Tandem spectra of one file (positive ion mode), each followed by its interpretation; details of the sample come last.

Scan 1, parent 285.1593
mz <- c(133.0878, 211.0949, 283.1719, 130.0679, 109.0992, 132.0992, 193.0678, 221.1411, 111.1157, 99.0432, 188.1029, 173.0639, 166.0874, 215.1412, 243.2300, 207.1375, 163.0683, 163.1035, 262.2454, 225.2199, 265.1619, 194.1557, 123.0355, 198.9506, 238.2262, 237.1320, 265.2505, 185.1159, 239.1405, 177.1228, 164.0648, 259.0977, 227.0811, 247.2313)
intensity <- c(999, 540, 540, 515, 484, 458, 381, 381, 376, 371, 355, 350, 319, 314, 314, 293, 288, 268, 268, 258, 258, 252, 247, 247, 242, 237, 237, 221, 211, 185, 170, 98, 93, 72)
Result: Best ion formula, uncertain: C17H21N2O2+. Some main peaks are unassigned, so the spectrum may be mixed. Observed at 2.9 min.

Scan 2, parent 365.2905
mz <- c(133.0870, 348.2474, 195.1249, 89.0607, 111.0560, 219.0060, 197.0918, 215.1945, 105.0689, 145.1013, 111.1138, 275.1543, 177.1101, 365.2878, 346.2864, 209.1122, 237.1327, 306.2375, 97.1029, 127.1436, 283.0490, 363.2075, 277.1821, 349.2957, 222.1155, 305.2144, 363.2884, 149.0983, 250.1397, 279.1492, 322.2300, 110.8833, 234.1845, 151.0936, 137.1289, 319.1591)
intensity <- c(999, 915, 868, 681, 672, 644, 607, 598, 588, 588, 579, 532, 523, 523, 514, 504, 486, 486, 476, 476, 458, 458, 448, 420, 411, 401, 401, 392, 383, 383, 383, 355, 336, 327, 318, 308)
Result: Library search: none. No formula scored well. Fragments with one fitting formula: 145.1013 C11H13+, 111.0560 C5H7N2O+, 89.0607 C4H9O2+. Often a marker: 89.0607 (polyethylene glycol unit); isomers are possible. Observed at 5.6 min.

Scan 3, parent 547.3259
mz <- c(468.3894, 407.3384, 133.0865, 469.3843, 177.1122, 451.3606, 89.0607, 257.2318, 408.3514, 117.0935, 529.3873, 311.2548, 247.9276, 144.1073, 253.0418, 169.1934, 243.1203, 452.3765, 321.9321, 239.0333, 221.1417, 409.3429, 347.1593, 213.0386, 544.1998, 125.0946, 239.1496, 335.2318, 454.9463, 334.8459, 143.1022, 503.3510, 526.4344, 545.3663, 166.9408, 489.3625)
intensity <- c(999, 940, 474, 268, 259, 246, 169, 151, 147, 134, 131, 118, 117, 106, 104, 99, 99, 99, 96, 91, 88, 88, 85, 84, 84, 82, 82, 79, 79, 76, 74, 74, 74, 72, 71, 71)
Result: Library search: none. No formula scored well. Fragments with one fitting formula: 89.0607 C4H9O2+. Often a marker: 89.0607 (polyethylene glycol unit); isomers are possible. Observed at 6.0 min.

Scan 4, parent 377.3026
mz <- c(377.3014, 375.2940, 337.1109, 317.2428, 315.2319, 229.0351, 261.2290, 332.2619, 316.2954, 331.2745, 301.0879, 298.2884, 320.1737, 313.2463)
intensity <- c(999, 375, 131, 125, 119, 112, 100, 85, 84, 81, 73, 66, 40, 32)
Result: Best ion formula, uncertain: C24H41O3+. A better scan would help confirm this. Observed at 7.9 min.

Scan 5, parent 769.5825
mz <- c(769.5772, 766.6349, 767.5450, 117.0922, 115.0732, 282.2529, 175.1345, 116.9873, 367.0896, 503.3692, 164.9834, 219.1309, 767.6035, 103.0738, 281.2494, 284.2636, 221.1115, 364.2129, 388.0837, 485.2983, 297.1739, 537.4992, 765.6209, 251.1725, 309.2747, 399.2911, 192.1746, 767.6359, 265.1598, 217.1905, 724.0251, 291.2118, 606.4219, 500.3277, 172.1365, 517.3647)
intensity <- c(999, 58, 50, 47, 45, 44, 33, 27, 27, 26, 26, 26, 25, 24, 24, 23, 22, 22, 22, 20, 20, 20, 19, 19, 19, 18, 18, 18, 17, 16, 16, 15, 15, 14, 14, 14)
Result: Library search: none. No formula scored well. Fragments with one fitting formula: 117.0922 C6H13O2+. Observed at 9.5 min.

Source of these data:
Sample origin: Homo sapiens
MS platform: maXis
Preparation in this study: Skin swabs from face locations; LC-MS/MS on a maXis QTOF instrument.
This injection: material: facial skin swab; time: day 14, 88 hours after use; treatment: Colgate facial cleanser
Study: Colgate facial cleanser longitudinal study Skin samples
